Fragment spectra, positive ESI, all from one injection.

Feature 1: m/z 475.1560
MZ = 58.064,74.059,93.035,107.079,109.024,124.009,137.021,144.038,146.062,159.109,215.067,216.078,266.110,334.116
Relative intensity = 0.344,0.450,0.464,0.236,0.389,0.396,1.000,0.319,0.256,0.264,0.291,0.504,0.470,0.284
Small ions: 74.059 C3H8NO+, 58.064 C3H8N+. tR 89 s.

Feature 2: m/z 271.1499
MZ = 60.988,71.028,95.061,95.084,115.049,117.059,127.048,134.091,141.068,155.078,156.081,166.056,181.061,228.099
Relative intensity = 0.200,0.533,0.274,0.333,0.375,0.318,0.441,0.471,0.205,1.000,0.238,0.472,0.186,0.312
Small ions: 95.061 C5H7N2+. tR 90 s.

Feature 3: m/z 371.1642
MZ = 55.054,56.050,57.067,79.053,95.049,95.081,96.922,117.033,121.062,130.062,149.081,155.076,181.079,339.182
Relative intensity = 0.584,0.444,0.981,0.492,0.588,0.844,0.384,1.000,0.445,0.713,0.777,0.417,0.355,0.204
Small ions: 56.050 C3H6N+, 55.054 C4H7+. tR 94 s.

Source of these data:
Organism or sample type: Antarctic bacteria
Acquired on: Agilent QTOF
Study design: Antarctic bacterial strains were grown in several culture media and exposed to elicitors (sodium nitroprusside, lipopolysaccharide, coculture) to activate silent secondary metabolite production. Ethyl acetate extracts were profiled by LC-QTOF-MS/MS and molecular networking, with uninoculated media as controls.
Medium: CGA
Title: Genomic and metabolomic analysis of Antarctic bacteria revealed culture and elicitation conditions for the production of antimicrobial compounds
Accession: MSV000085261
